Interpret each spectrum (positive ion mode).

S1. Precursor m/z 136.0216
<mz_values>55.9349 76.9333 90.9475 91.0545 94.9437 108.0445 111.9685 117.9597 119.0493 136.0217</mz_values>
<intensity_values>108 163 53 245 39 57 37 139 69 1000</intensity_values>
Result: Likely inorganic or metal-containing ion. Eluted at 47 s.

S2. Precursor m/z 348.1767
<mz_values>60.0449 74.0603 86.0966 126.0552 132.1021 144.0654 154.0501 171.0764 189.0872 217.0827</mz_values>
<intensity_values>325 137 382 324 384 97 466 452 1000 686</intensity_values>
<ann>"C2H6NO+" "C3H8NO+" "C5H12N+" "C6H8NO2+" "C6H14NO2+" "C6H10NO3+" "C7H8NO3+" "C7H11N2O3+" "C7H13N2O4+" "C8H13N2O5+"</ann>
Result: Tentatively Ser-Glu-Ile, CCC(C)C(NC(=O)C(CCC(=O)O)NC(=O)C(N)CO)C(=O)O or a related isomer (C14H25N3O7, [M+H]+). Eluted at 47 s.
Possible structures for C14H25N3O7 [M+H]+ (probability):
24% Ser-Glu-Leu, CC(C)CC(NC(=O)C(CCC(=O)O)NC(=O)C(N)CO)C(=O)O
7% Ser-Glu-Ile, CCC(C)C(NC(=O)C(CCC(=O)O)NC(=O)C(N)CO)C(=O)O
69% something else

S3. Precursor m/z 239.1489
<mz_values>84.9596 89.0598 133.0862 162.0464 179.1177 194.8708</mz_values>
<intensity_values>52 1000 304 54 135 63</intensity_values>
<ann>"" "C4H9O2+" "C6H13O3+" "" "" ""</ann>
Result: Likely pentaethylene glycol, OCCOCCOCCOCCOCCO (C10H22O6, [M+H]+). Eluted at 48 s.
Possible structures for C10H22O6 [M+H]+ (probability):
83% pentaethylene glycol, OCCOCCOCCOCCOCCO
17% something else

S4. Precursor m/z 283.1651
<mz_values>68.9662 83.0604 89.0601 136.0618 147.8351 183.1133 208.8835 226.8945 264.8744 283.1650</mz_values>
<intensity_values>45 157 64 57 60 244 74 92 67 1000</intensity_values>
<ann>"" "C4H7N2+" "" "" "" "C9H15N2O2+" "" "" "" "C14H23N2O4+ precursor"</ann>
Result: Tentative composition C14H23N2O4+. Another ion of the same compound would help confirm this. Eluted at 48 s.

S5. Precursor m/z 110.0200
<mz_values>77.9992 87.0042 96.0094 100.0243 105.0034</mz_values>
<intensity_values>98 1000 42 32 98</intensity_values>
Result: Likely magnesium adduct ion: MgC2H4N3O+. A better scan would help confirm this. Eluted at 53 s.

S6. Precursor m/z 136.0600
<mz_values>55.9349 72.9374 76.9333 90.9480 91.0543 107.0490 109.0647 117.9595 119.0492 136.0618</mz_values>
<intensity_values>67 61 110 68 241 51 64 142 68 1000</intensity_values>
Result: Tentative composition C4H10NO4+. May be an in-source fragment. Eluted at 55 s.

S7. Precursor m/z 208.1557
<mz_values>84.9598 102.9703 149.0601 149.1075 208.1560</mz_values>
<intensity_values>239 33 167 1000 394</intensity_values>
<ann>"" "" "" "C9H13N2+ (loss of CH5N3)" "C10H18N5+ precursor"</ann>
Result: Tentative composition C10H18N5+. Eluted at 57 s.

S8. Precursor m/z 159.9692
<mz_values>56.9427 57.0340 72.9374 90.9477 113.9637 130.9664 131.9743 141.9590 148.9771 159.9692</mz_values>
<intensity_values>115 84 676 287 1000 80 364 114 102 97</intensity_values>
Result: Likely inorganic or metal-containing ion. Eluted at 62 s.

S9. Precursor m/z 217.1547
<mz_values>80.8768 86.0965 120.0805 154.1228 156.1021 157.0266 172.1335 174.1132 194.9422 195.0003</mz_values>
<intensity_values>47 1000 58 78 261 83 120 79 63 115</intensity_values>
<ann>"" "C5H12N+" "C8H10N+ (loss of C2H11NO3)" "C9H16NO+ (loss of CH5NO2)" "C8H14NO2+ (loss of C2H7NO)" "" "C9H18NO2+ (loss of CH3NO)" "C8H16NO3+ (loss of C2H5N)" "" ""</ann>
Result: C10H21N2O3+; most likely C10H20N2O3 as [M+H]+. No structure assigned. Eluted at 63 s.

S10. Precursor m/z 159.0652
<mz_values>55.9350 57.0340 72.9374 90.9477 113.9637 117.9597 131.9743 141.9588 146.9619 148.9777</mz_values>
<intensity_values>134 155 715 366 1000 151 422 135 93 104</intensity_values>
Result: Tentative composition C7H11O4+. The call may need more than this one scan. Some main peaks are unassigned, so the spectrum may be mixed. Eluted at 64 s.

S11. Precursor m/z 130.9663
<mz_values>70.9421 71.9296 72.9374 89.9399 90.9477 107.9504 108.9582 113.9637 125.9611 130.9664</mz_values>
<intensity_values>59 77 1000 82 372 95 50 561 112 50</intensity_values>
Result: Likely inorganic or metal-containing ion. Eluted at 64 s.

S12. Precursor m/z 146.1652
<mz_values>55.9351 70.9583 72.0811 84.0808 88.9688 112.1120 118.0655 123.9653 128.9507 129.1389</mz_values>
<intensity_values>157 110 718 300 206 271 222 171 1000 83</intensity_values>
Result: The ion is C7H20N3+. Some main peaks are unassigned, so the spectrum may be mixed. Eluted at 65 s.

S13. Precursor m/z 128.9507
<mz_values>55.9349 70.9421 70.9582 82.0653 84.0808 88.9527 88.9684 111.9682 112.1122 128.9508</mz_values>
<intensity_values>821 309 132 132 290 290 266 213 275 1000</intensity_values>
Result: Likely inorganic or metal-containing ion. Eluted at 66 s.

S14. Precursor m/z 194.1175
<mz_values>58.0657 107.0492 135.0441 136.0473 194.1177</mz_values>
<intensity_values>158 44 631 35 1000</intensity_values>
<ann>"C3H8N+" "C7H7O+ (loss of C4H9NO)" "C8H7O2+ (loss of C3H9N)" "" "C11H16NO2+ precursor"</ann>
Result: Tentatively (4-carboxyphenyl)methyl-trimethylazanium, C[N+](C)(C)Cc1ccc(C(=O)O)cc1 or a related isomer (C11H16NO2, [M]+). Eluted at 67 s.
Possible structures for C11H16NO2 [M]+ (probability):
48% (4-carboxyphenyl)methyl-trimethylazanium, C[N+](C)(C)Cc1ccc(C(=O)O)cc1
6% (3-carboxyphenyl)methyl-trimethylazanium, C[N+](C)(C)Cc1cccc(C(=O)O)c1
46% something else

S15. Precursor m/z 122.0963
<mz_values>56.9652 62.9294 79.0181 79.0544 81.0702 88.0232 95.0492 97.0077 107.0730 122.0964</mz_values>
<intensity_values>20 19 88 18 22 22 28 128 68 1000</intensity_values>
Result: The ion is C8H12N+. Eluted at 69 s.

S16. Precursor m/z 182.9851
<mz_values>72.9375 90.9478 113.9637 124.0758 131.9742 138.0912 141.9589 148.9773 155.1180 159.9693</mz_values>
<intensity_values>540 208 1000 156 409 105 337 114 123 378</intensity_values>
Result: Likely inorganic or metal-containing ion. Eluted at 69 s.

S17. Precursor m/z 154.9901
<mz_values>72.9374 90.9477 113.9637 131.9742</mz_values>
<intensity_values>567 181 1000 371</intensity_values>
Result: Likely inorganic or metal-containing ion. Eluted at 72 s.

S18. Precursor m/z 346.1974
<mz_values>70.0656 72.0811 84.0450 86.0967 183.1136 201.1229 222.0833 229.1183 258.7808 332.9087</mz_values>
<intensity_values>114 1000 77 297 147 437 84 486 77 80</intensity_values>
<ann>"C4H8N+" "C4H10N+" "C4H6NO+" "C5H12N+" "C9H15N2O2+" "C9H17N2O3+" "" "C10H17N2O4+" "" ""</ann>
Result: C15H28N3O6+; most likely C15H27N3O6 as [M+H]+. No structure assigned. Eluted at 74 s.
Possible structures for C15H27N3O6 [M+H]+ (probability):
28% Val-Glu-Val, CC(C)C(N)C(=O)NC(CCC(=O)O)C(=O)NC(C(=O)O)C(C)C
10% Glu-Val-Val, CC(C)C(NC(=O)C(NC(=O)C(N)CCC(=O)O)C(C)C)C(=O)O
62% something else

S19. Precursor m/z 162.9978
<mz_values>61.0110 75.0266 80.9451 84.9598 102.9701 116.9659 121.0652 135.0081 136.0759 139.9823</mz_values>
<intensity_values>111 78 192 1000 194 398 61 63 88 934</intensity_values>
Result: Likely inorganic or metal-containing ion. A better scan would help confirm this. Eluted at 75 s.

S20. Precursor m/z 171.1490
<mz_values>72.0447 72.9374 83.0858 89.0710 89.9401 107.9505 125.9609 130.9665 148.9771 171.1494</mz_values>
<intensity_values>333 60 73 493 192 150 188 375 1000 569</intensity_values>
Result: Tentative composition C9H19N2O+. Some main peaks are unassigned, so the spectrum may be mixed. Eluted at 75 s.

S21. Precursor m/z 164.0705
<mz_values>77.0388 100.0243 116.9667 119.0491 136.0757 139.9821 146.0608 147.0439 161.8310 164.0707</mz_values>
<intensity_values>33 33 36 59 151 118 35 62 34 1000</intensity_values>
<ann>"C6H5+ (loss of C3H5NO2)" "" "" "C8H7O+ (loss of CH3NO)" "C8H10NO+ (loss of CO)" "" "C9H8NO+ (loss of H2O)" "C9H7O2+ (loss of NH3)" "" "C9H10NO2+ precursor"</ann>
Result: The ion is C9H10NO2+. Eluted at 75 s.
Possible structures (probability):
30% o-Tyrosine, NC(Cc1ccccc1O)C(=O)O as [M+H-H2O]+
10% 2-(1-aminoprop-2-enyl)cyclohexa-2,5-diene-1,4-dione, C=CC(N)C1=CC(=O)C=CC1=O as [M+H]+
4% N-[(E)-2-(2-hydroxyphenyl)ethenyl]formamide, O=CNC=Cc1ccccc1O as [M+H]+
3% N-[(E)-2-(3-hydroxyphenyl)ethenyl]formamide, O=CNC=Cc1cccc(O)c1 as [M+H]+
53% something else

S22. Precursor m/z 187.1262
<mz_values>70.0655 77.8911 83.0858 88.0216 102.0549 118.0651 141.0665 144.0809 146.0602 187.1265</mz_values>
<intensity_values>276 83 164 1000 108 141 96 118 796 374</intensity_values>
<ann>"C4H8N+" "" "C6H11+" "C3H6NS+ (loss of C6H13N)" "" "" "" "" "" "C9H19N2S+ precursor"</ann>
Result: C9H19N2S+; most likely C9H18N2S as [M+H]+. No structure assigned. A better scan would help confirm this. Eluted at 77 s.

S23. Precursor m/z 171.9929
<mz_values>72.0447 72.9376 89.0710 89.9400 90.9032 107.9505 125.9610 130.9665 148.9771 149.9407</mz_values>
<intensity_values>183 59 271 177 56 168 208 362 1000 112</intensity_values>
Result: Likely inorganic or metal-containing ion. Eluted at 82 s.

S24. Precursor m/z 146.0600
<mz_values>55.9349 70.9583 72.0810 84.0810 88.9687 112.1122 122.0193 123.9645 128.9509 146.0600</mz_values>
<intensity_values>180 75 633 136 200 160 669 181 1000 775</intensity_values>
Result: The ion is C9H8NO+. A better scan would help confirm this. Some main peaks are unassigned, so the spectrum may be mixed. Eluted at 84 s.

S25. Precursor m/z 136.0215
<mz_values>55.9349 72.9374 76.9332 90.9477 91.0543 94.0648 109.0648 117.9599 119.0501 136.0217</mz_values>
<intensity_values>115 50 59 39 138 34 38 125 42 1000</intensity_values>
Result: Likely inorganic or metal-containing ion. Eluted at 84 s.

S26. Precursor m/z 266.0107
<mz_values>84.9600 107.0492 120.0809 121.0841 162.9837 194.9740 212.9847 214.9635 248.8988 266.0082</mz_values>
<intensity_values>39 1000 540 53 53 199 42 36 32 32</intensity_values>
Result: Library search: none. No confident formula. Low-mass fragments fit 107.0492 C7H7O+. Eluted at 89 s.

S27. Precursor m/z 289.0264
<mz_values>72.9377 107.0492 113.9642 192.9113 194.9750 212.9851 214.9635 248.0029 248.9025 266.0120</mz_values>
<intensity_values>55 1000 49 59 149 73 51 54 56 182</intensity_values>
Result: Likely inorganic or metal-containing ion. A better scan would help confirm this. Eluted at 89 s.

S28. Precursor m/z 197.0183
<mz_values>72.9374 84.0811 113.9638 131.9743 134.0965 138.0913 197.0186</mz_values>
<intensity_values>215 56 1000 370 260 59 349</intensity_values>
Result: Likely inorganic or metal-containing ion. Eluted at 91 s.

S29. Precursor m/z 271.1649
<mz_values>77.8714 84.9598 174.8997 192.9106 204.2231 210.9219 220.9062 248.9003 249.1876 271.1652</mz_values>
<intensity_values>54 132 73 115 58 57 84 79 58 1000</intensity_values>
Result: Likely inorganic or metal-containing ion. Eluted at 93 s.

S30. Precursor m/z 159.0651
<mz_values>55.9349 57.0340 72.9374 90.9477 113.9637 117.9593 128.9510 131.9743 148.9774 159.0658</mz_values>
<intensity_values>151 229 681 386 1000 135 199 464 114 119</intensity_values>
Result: Tentative composition C7H11O4+. The call may need more than this one scan. Some main peaks are unassigned, so the spectrum may be mixed. Eluted at 94 s.

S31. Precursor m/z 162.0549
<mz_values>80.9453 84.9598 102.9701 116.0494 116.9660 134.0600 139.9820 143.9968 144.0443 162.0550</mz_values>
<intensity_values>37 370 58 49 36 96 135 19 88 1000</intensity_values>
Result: Tentative composition C9H8NO2+. Eluted at 94 s.

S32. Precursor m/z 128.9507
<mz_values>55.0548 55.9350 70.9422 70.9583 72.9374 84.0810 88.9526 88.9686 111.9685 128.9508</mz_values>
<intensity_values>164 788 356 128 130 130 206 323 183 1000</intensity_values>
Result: Likely iron adduct ion: FeC2H3NO2+. Eluted at 96 s.

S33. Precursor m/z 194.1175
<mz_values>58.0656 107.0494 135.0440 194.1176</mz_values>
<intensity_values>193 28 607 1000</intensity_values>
<ann>"C3H8N+" "C7H7O+ (loss of C4H9NO)" "C8H7O2+ (loss of C3H9N)" "C11H16NO2+ precursor"</ann>
Result: Tentatively (4-carboxyphenyl)methyl-trimethylazanium, C[N+](C)(C)Cc1ccc(C(=O)O)cc1 or a related isomer (C11H16NO2, [M]+). Eluted at 98 s.
Possible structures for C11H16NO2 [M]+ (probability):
48% (4-carboxyphenyl)methyl-trimethylazanium, C[N+](C)(C)Cc1ccc(C(=O)O)cc1
6% (3-carboxyphenyl)methyl-trimethylazanium, C[N+](C)(C)Cc1cccc(C(=O)O)c1
46% something else

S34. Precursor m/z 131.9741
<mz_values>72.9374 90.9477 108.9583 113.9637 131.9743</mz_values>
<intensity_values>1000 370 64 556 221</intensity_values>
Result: Likely inorganic or metal-containing ion. Eluted at 99 s.

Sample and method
Sample origin: Rattus norvegicus
Mass spectrometer: Q Exactive
Preparation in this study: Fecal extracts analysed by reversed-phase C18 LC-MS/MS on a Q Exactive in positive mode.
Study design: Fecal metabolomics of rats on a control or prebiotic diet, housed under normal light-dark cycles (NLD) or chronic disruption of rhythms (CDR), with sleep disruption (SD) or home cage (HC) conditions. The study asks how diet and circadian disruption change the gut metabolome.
Setting: normal light-dark cycle
Material: feces
Treatment: control diet
Study: ONR Primary - Rat - fecal
